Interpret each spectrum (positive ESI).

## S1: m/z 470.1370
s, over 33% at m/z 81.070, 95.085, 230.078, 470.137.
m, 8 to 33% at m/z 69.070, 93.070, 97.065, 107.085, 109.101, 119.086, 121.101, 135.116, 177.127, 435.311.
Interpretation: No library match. No formula scored well. Small ions: 135.116 C10H15+, 121.101 C9H13+, 119.086 C9H11+, 109.101 C8H13+, 107.085 C8H11+, 95.085 C7H11+, 93.070 C7H9+, 81.070 C6H9+, 69.070 C5H9+. Retention 376 s.

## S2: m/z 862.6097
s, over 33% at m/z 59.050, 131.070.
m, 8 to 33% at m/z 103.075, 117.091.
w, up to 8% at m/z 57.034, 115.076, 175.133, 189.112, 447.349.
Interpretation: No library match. No formula scored well. Small ions: 59.050 C3H7O+, 57.034 C3H5O+. Retention 379 s.

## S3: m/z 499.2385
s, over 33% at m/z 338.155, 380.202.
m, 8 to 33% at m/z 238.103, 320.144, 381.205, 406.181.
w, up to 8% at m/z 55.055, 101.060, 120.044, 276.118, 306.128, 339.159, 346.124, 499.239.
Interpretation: Likely CC(C)c1c(C(=O)Nc2ccccc2)c(-c2ccccc2)c(-c2ccc(F)cc2)n1CCCCC(=O)O (C31H31FN2O3, [M+H]+). Likely class: Pyrroles. Confidence 0.74. Retention 379 s.
Possible structures for C31H31FN2O3 [M+H]+ (probability): CC(C)c1c(C(=O)Nc2ccccc2)c(-c2ccccc2)c(-c2ccc(F)cc2)n1CCCCC(=O)O (0.74); something else (0.26)
Peak formulas, by exact mass: 238.103 C16H13FN+; 346.124 C22H17FNO2+ (C9H15NO lost); 499.239 precursor

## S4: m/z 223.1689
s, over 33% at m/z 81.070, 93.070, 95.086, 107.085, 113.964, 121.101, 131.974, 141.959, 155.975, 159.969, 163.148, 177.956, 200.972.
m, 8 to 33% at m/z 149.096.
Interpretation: Ion formula probably C14H23O2+. Confidence 0.72. Retention 373 s.
Peak formulas, by exact mass: 81.070 C6H9+ (C8H14O2 lost); 93.070 C7H9+ (C7H14O2 lost); 95.086 C7H11+ (C7H12O2 lost); 107.085 C8H11+ (C6H12O2 lost); 121.101 C9H13+ (C5H10O2 lost); 149.096 C10H13O+ (C4H10O lost); 163.148 C12H19+ (C2H4O2 lost)

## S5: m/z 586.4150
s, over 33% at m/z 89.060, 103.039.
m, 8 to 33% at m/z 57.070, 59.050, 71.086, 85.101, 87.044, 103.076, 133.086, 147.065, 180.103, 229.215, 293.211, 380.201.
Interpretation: [M+NH4]+ of C28H56O11; a weak lead is CCCCCCCCCCOCCOCCOCCOCCOCCOCCOCCOCCOCC(=O)O or something close to it. Likely class: Carboxylic acids and derivatives. Confidence 0.67. Retention 378 s.
Possible structures for C28H56O11 [M+NH4]+ (probability): CCCCCCCCCCOCCOCCOCCOCCOCCOCCOCCOCCOCC(=O)O (0.67); something else (0.33)
Peak formulas, by exact mass: 57.070 C4H9+; 59.050 C3H7O+; 71.086 C5H11+; 85.101 C6H13+; 87.044 C4H7O2+; 89.060 C4H9O2+; 103.039 C4H7O3+; 103.076 C5H11O2+; 133.086 C6H13O3+; 147.065 C6H11O4+; 180.103 C10H14NO2+; 229.215 C14H29O2+; 293.211 C18H29O3+

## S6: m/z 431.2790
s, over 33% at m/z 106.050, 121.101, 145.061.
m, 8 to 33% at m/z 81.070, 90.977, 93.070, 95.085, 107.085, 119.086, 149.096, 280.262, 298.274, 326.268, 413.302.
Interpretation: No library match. No formula scored well. Small ions: 145.061 C5H9N2O3+, 121.101 C9H13+, 119.086 C9H11+, 107.085 C8H11+, 106.050 C3H8NO3+, 95.085 C7H11+, 93.070 C7H9+, 81.070 C6H9+. Retention 375 s.

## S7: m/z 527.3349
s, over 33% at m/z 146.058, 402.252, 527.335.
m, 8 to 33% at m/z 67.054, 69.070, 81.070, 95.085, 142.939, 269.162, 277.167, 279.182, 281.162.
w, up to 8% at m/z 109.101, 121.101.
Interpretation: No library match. No formula scored well. Small ions: 121.101 C9H13+, 109.101 C8H13+, 95.085 C7H11+, 81.070 C6H9+, 69.070 C5H9+, 67.054 C5H7+. Retention 384 s.

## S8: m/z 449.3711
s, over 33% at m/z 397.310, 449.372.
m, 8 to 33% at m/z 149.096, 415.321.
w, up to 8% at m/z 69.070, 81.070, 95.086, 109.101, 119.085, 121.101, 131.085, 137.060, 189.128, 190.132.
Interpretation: Composition C25H50N2NaO3+; not identified further. This ion alone may not settle the call. Retention 383 s.

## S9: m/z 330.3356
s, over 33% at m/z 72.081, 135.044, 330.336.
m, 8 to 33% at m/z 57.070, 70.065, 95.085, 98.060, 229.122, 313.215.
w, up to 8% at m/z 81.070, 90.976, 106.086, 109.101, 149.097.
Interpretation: Composition C20H44NO2+; not identified further. Retention 373 s.

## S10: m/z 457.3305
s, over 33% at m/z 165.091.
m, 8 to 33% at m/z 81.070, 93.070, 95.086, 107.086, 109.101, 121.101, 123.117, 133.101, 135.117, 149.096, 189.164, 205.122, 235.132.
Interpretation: Ion formula probably C29H45O4+. Likely class: Prenol lipids. Confidence 0.82. Retention 372 s.
Possible structures for C29H44O4 [M+H]+ (probability): CC(=CCCC(C)=CCCC1(C)CCc2c(C)c(O)c(C)c(C)c2O1)CCC=C(CO)CO (0.21); CC(=CCCC1(C)CCc2c(C)c(O)c(C)c(C)c2O1)CCC=C(C)CCCC(C)C(=O)O (in silico) (0.07); something else (0.72)
Peak formulas, by exact mass: 81.070 C6H9+; 93.070 C7H9+; 95.086 C7H11+; 107.086 C8H11+; 109.101 C8H13+; 121.101 C9H13+; 123.117 C9H15+; 133.101 C10H13+; 135.117 C10H15+; 149.096 C10H13O+; 165.091 C10H13O2+; 189.164 C14H21+; 205.122 C13H17O2+; 235.132 C14H19O3+

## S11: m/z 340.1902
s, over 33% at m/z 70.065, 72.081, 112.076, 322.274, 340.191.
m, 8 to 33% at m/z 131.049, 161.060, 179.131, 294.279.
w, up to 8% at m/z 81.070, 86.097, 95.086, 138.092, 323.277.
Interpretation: Composition C21H26NO3+; not identified further. Likely class: Benzodioxoles. A better scan would help confirm this. Confidence 0.97. Retention 378 s.
Peak formulas, by exact mass: 70.065 C4H8N+; 72.081 C4H10N+; 81.070 C6H9+; 86.097 C5H12N+; 112.076 C6H10NO+; 131.049 C9H7O+; 138.092 C8H12NO+; 161.060 C10H9O2+ (C11H17NO lost); 179.131 C11H17NO+•; 340.191 precursor

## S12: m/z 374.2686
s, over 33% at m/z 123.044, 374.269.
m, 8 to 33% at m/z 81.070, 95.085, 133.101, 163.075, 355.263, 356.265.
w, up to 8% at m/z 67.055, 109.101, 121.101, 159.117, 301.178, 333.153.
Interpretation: Composition C23H36NO3+; not identified further. Likely class: Phenols. A better scan would help confirm this. Confidence 0.97. Retention 376 s.
Peak formulas, by exact mass: 67.055 C5H7+; 81.070 C6H9+; 95.085 C7H11+; 109.101 C8H13+; 121.101 C9H13+; 123.044 C7H7O2+; 133.101 C10H13+; 159.117 C12H15+; 163.075 C10H11O2+; 301.178 C19H25O3+ (C4H11N lost); 374.269 precursor

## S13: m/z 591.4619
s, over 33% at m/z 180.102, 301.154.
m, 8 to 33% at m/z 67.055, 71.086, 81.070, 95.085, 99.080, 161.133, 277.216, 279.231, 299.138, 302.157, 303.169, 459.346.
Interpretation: Ion formula probably C36H63O6+. Some main peaks are unassigned, so the spectrum may be mixed. Retention 377 s.

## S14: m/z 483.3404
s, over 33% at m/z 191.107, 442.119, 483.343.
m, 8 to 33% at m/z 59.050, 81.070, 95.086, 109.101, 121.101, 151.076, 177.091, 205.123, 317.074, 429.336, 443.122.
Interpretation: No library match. No formula scored well. Small ions: 121.101 C9H13+, 109.101 C8H13+, 95.086 C7H11+, 81.070 C6H9+, 59.050 C3H7O+. Retention 379 s.

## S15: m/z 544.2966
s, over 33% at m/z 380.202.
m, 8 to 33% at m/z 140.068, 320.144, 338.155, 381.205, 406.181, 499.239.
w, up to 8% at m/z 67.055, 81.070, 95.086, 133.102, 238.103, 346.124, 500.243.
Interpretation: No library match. No formula scored well. Neutral losses: C2H7N to 499.239. Small ions: 95.086 C7H11+. Retention 379 s.

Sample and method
Source: Homo sapiens
Acquired on: Q Exactive
Preparation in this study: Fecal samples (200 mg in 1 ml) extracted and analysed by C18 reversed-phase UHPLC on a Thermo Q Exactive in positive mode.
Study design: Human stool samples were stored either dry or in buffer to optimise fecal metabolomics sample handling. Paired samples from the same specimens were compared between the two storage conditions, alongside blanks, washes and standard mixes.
Sample: method: C18 RP UHPLC positive, Q Exactive; treatment: stored dry (no buffer); material: stool
Project: Neurogerm Core buffer-stored samples.
